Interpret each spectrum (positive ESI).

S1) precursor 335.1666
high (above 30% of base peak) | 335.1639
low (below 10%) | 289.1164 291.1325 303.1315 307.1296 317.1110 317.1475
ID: Ion formula C13H28NaO8+; adduct and structure open. This ion alone may not settle the call. Retention time: 2.4 min.

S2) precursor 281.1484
high (above 30% of base peak) | 281.1480 [C14H21N2O4+ (precursor)]
mid (10-30%) | 263.1375 [C14H19N2O3+ (H2O lost)]
low (below 10%) | 124.0746 [C7H10NO+ (C7H11NO3 lost)] 147.0907 [C9H11N2+ (C5H10O4 lost)] 165.1012 [C9H13N2O+ (C5H8O3 lost)] 207.0761 221.0946 235.0737 235.1087 235.1427 [C13H19N2O2+ (CH2O2 lost)] 236.0910 [C12H14NO4+ (C2H7N lost)] 236.1266 [C13H18NO3+ (CH3NO lost)] 237.0870 237.1230 245.0923 245.1269 [C14H17N2O2+ (2 H2O lost)] 249.0864 249.1223 [C13H17N2O3+ (CH4O lost)] 253.0803 253.1183 263.0683 263.1023 264.0842 264.1201
ID: Tentative composition C14H21N2O4+. Retention time: 2.4 min.

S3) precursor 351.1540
high (above 30% of base peak) | 351.1541 [C17H23N2O6+ (precursor)]
mid (10-30%) | 319.1269 [C16H19N2O5+ (CH4O lost)] 333.1429 [C17H21N2O5+ (H2O lost)]
low (below 10%) | 109.0645 [C7H9O+] 152.0697 [C8H10NO2+ (C9H13NO4 lost)] 179.1172 [C10H15N2O+ (C7H8O5 lost)] 199.1069 [C9H15N2O3+ (C8H8O3 lost)] 261.1230 262.1082 277.1190 287.0978 287.1354 289.1192 289.1512 290.1015 291.0956 [C14H15N2O5+ (C3H8O lost)] 291.1328 [C15H19N2O4+ (C2H4O2 lost)] 291.2049 292.1177 301.1171 [C16H17N2O4+ (CH6O2 lost)] 305.1111 [C15H17N2O5+ (C2H6O lost)] 305.1483 [C16H21N2O4+ (CH2O2 lost)] 306.0949 [C15H16NO6+ (C2H7N lost)] 306.1328 307.1278 307.1649 309.1089 315.0954 315.1326 [C17H19N2O4+ (2 H2O lost)] 316.1178 319.0929 323.1241 333.1067 333.1814 334.0911 334.1275
ID: Tentative composition C17H23N2O6+. Retention time: 2.4 min.

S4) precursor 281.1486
high (above 30% of base peak) | 281.1480 [C14H21N2O4+ (precursor)]
low (below 10%) | 147.0907 [C9H11N2+ (C5H10O4 lost)] 165.1011 [C9H13N2O+ (C5H8O3 lost)] 181.0962 [C9H13N2O2+ (C5H8O2 lost)] 221.0942 235.0712 235.1095 235.1424 [C13H19N2O2+ (CH2O2 lost)] 239.1020 245.1293 249.0939 249.1206 253.1167 [C12H17N2O4+ (C2H4 lost)] 263.0674 263.1010 263.1376 [C14H19N2O3+ (H2O lost)] 264.0830 264.1211 [C14H18NO4+ (NH3 lost)]
ID: Tentative composition C14H21N2O4+. Retention time: 2.4 min.

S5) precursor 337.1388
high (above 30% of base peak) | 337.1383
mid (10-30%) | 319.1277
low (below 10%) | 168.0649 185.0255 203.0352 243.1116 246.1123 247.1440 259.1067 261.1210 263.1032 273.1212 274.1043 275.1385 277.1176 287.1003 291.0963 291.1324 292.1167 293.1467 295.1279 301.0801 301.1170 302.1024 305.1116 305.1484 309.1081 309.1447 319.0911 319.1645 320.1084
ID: Tentative composition C16H21N2O6+. Retention time: 2.5 min.

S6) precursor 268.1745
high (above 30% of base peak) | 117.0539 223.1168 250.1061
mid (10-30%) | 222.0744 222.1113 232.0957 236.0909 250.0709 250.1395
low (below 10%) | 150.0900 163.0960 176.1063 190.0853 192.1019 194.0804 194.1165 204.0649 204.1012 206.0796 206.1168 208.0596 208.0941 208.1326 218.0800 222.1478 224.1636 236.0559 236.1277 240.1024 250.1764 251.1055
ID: Ion formula C11H26NO6+; adduct and structure open. This scan alone may not settle the call. Retention time: 2.5 min.

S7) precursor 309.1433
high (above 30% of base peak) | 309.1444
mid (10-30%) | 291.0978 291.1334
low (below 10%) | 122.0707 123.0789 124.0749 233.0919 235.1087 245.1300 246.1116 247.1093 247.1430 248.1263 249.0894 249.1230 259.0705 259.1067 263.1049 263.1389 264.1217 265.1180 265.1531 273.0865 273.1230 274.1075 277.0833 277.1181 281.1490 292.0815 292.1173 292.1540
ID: Precursor loses CO2 to 265.1531, CH3NO to 264.1217. Low-mass fragments fit 124.0749 C7H10NO+, 122.0707 C6H8N3+. Retention time: 2.5 min.

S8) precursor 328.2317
high (above 30% of base peak) | 89.0590 [C4H9O2+] 133.0851 [C6H13O3+ (C8H21NO4 lost)] 177.1111 [C8H17O4+ (C6H17NO3 lost)] 283.1735 [C12H27O7+ (C2H7N lost)]
low (below 10%) | 134.0883 195.1217 [C8H19O5+ (C6H15NO2 lost)] 239.1477 [C10H23O6+ (C4H11NO lost)] 284.1766
ID: [M+NH4]+ of C14H30O7; best candidate, uncertain: CCOCCOCCOCCOCCOCCOCCO. Retention time: 2.6 min.
Chance of each structure for C14H30O7 [M+NH4]+: CCOCCOCCOCCOCCOCCOCCO, p=0.62 | something else, p=0.38

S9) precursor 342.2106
high (above 30% of base peak) | 89.0589 [C4H9O2+] 103.0381 [C4H7O3+] 131.0694 [C6H11O3+] 133.0850 [C6H13O3+] 177.1110 [C8H17O4+ (C6H15NO4 lost)] 297.1527 [C12H25O8+ (C2H7N lost)] 324.1102 324.1407
mid (10-30%) | 87.0434 [C4H7O2+] 147.0642 [C6H11O4+ (C8H21NO4 lost)] 163.0955 [C7H15O4+ (C7H17NO4 lost)] 175.0956 [C8H15O4+ (C6H17NO4 lost)] 191.0907 251.1479 [C11H23O6+ (C3H9NO2 lost)] 269.1577 [C11H25O7+ (C3H7NO lost)] 278.0993 279.1439 296.1101 306.0945 306.1311 324.1781 325.1441
low (below 10%) | 165.1116 [C7H17O4+ (C7H15NO4 lost)] 207.1210 [C9H19O5+ (C5H13NO3 lost)] 235.1154 236.0898 250.1053 264.0832 264.1215 278.1372 282.0941 282.1308 296.1449 310.0877 310.1250 325.1095
ID: Tentatively CCOC(=O)COCCOCCOCCOCCOCCO or a related isomer (C14H28O8, [M+NH4]+). Retention time: 2.7 min.
Chance of each structure for C14H28O8 [M+NH4]+: CCOC(=O)COCCOCCOCCOCCOCCO, p=0.42 | something else, p=0.58

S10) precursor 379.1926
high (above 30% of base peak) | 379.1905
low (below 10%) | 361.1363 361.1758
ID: Ion formula C15H32NaO9+; adduct and structure open. This ion alone may not settle the call. Retention time: 2.7 min.

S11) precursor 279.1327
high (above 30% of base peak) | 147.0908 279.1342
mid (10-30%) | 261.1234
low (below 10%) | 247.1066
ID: Precursor loses C5H8O4 to 147.0908. Tentative formulas, best first: C14H19N2O4+ (score 0.96, explains 59%). If right, neutral C14H18N2O4, [M+H]+. If C14H19N2O4+: main product ions: 247.1066 C13H15N2O3+, 147.0908 C9H11N2+. Retention time: 2.8 min.

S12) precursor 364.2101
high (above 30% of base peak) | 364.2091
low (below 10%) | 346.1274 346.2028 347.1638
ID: Ion formula C20H30NO5+; adduct and structure open. This scan alone may not settle the call. Retention time: 2.8 min.

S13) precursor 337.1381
high (above 30% of base peak) | 337.1379 [C16H21N2O6+ (precursor)]
mid (10-30%) | 305.1120 [C15H17N2O5+ (CH4O lost)] 305.1482 319.1274 [C16H19N2O5+ (H2O lost)] 319.1634
low (below 10%) | 163.1476 [C12H19+ (C4H2N2O6 lost)] 191.1423 [C13H19O+ (C3H2N2O5 lost)] 203.1055 [C13H15O2+ (C3H6N2O4 lost)] 231.1017 232.0962 [C13H14NO3+ (C3H7NO3 lost)] 248.1269 [C14H18NO3+ (C2H3NO3 lost)] 249.1236 259.1064 [C14H15N2O3+ (C2H6O3 lost)] 261.1221 [C14H17N2O3+ (C2H4O3 lost)] 263.0995 263.1388 265.1195 273.1155 274.1050 [C15H16NO4+ (CH5NO2 lost)] 275.1389 276.1221 [C15H18NO4+ (CH3NO2 lost)] 277.0791 [C13H13N2O5+ (C3H8O lost)] 277.1169 [C14H17N2O4+ (C2H4O2 lost)] 287.1037 287.1376 291.1320 [C15H19N2O4+ (CH2O2 lost)] 292.1160 [C15H18NO5+ (CH3NO lost)] 293.1481 [C15H21N2O4+ (CO2 lost)] 295.1274 [C14H19N2O5+ (C2H2O lost)] 301.1149 302.1000 [C16H16NO5+ (H2O + NH3 lost)] 305.0774 309.1098 309.1447 319.0917 320.1114 [C16H18NO6+ (NH3 lost)]
ID: Tentative composition C16H21N2O6+. Retention time: 2.9 min.

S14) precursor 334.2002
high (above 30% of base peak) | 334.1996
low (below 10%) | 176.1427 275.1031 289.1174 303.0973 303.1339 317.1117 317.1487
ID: Ion formula C19H28NO4+; adduct and structure open. This scan alone may not settle the call. Retention time: 3.1 min.

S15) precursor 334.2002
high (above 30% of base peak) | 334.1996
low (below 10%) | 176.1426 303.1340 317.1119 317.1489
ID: Ion formula C19H28NO4+; adduct and structure open. This scan alone may not settle the call. Retention time: 3.1 min.

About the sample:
Source given for the study: environmental samples
Instrument: LTQ Orbitrap Elite
Study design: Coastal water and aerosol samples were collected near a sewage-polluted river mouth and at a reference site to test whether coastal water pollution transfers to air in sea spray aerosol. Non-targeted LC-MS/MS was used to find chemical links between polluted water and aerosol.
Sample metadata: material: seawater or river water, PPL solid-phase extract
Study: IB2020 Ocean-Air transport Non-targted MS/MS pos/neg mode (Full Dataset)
